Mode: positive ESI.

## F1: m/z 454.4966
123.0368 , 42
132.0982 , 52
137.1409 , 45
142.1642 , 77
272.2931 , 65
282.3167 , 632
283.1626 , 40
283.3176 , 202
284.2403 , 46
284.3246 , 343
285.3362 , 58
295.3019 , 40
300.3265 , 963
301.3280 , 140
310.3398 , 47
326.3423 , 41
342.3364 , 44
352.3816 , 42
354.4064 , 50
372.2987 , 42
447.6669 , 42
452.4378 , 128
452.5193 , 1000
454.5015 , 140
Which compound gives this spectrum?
Ion formula probably C30H64NO+. This scan alone may not settle the call. Retention time: 10.7 min.

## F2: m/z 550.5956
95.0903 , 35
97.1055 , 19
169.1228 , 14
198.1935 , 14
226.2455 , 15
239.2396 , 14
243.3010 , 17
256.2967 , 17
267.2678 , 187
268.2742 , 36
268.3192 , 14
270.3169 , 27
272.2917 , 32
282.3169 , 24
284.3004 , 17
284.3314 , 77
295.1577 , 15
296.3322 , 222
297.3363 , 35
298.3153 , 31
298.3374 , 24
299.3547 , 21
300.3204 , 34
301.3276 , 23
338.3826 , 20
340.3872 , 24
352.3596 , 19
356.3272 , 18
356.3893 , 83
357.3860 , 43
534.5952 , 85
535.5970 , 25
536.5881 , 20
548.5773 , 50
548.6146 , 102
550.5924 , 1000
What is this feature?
Ion formula probably C37H76NO+. This scan alone may not settle the call. Retention time: 10.7 min.
Annotated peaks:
m/z 239.2396 C16H31O+
m/z 267.2678 C18H35O+
m/z 270.3169 C18H40N+
m/z 282.3169 C19H40N+
m/z 284.3314 C19H42N+
m/z 296.3322 C20H42N+
m/z 338.3826 C23H48N+
m/z 352.3596 C23H46NO+ loss of C14H30
m/z 356.3893 C23H50NO+ loss of C14H26
m/z 550.5924 precursor

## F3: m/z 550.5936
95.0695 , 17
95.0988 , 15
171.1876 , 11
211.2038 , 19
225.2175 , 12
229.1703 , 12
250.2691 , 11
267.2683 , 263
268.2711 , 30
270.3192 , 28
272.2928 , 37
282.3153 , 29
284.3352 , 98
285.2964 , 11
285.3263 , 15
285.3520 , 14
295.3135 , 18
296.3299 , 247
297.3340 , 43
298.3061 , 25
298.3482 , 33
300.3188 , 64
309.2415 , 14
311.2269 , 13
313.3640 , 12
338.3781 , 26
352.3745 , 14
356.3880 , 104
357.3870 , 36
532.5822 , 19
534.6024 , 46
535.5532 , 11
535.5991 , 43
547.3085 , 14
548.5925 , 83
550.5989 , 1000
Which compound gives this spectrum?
Ion formula probably C37H76NO+. This scan alone may not settle the call. Retention time: 10.7 min.

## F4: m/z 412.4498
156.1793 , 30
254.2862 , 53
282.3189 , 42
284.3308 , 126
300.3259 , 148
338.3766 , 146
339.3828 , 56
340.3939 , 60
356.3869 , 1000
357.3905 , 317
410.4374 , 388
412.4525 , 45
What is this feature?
Ion formula probably C27H58NO+. This scan alone may not settle the call. Retention time: 10.7 min.

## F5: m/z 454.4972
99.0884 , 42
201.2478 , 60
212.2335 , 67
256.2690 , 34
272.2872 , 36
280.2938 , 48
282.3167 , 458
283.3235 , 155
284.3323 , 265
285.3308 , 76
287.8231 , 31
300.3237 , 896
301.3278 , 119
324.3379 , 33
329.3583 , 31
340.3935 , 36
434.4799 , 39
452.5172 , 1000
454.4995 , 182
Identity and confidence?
Ion formula probably C30H64NO+. This scan alone may not settle the call. Retention time: 10.7 min.

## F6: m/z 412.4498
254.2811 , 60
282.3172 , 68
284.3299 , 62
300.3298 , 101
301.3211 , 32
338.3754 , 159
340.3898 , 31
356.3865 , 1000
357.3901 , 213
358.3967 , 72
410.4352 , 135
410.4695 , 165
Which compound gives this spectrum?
Ion formula probably C27H58NO+. This scan alone may not settle the call. Retention time: 10.8 min.

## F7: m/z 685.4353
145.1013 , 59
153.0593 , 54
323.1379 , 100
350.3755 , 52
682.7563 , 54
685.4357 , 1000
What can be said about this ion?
Likely siloxane background ion. This scan alone may not settle the call. Retention time: 10.8 min.

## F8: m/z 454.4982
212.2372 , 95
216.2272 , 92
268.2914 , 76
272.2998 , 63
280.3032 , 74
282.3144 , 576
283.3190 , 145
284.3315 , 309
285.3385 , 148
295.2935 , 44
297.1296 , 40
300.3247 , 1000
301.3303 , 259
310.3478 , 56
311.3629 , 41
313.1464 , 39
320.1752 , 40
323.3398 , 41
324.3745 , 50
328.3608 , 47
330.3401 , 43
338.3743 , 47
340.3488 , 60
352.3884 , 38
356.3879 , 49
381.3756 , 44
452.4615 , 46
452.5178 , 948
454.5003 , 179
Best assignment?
Ion formula probably C30H64NO+. This scan alone may not settle the call. Retention time: 10.8 min.

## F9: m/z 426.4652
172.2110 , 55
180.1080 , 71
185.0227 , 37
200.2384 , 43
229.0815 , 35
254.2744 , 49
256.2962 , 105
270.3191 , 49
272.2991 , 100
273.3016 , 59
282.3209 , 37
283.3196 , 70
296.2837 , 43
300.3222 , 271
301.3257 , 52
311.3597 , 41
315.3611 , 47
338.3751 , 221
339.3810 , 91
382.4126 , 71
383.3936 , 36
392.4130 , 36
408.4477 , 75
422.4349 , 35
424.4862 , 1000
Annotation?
Ion formula probably C28H60NO+. This scan alone may not settle the call. Much of the strong signal is not assigned to this ion. Retention time: 10.8 min.

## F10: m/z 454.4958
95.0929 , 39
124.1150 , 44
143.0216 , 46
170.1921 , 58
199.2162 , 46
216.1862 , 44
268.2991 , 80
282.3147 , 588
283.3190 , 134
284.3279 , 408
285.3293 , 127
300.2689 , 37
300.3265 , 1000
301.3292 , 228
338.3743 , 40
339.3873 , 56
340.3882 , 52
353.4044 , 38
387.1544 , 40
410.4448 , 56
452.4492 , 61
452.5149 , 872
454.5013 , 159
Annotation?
Ion formula probably C30H64NO+. This scan alone may not settle the call. Retention time: 10.9 min.

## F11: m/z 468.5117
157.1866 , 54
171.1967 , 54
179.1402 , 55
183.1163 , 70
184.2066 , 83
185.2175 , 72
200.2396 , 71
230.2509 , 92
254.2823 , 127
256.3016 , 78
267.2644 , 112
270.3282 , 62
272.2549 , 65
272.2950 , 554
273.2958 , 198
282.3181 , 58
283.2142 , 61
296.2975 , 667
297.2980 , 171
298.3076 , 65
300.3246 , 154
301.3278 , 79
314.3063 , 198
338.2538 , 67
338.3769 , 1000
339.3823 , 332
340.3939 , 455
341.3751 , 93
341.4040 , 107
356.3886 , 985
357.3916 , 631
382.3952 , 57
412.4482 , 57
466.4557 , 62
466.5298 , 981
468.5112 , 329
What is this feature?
Ion formula probably C31H66NO+. Retention time: 10.9 min.

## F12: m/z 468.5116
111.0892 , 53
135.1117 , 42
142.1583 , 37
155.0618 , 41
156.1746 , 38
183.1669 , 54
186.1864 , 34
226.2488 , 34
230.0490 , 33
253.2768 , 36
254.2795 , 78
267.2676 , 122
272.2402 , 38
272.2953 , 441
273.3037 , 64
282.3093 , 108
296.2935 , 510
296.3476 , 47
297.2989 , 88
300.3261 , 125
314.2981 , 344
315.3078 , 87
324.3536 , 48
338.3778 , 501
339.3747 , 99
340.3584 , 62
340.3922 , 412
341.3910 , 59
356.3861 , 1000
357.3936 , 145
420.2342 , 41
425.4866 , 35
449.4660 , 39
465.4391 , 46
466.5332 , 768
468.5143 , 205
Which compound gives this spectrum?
Ion formula C31H66NO+; adduct and structure open. This scan alone may not settle the call. Retention time: 11.0 min.

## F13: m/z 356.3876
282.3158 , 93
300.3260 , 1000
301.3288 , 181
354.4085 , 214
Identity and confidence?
Neutral losses: C4H8 to 300.3260. Formula candidates: C23H50NO+, score 0.68. The first would be C23H49NO as [M+H]+. Assuming C23H50NO+: fragments: 300.3260 C19H42NO+, 282.3158 C19H40N+. Retention time: 11.0 min.

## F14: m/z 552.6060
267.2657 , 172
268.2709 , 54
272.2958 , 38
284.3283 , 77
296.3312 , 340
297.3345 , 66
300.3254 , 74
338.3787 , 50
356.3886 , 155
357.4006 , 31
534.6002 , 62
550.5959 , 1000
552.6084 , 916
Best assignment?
Ion formula probably C37H78NO+. Retention time: 11.0 min.

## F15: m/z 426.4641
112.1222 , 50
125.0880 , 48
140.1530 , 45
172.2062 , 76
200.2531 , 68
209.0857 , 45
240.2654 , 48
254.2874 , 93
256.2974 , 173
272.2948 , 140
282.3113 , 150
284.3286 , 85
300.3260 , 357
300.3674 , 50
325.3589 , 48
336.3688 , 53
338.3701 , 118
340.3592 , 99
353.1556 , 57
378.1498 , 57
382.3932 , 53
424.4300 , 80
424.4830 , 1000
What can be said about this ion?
Ion formula probably C28H60NO+. This scan alone may not settle the call. Retention time: 11.0 min.

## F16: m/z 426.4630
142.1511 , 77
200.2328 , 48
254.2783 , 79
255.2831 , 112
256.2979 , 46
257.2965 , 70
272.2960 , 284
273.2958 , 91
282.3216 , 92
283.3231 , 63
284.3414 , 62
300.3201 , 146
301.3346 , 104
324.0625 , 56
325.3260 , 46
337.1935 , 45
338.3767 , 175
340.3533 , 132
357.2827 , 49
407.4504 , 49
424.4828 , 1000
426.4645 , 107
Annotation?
Ion formula probably C28H60NO+. This scan alone may not settle the call. Much of the strong signal is not assigned to this ion. Retention time: 11.0 min.

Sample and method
Source: Trachymyrmex septentrionalis
MS platform: impact
Preparation in this study: DCM:MeOH 2:1 extraction; UltiMate 3000 UPLC, Kinetex 1.7 um C18 column (50x2.1 mm), Maxis Q-TOF (Bruker) ESI positive MS/MS.
Treatment: control (PBS)
Material: ant
Extract: dichloromethane-methanol 2:1
Study: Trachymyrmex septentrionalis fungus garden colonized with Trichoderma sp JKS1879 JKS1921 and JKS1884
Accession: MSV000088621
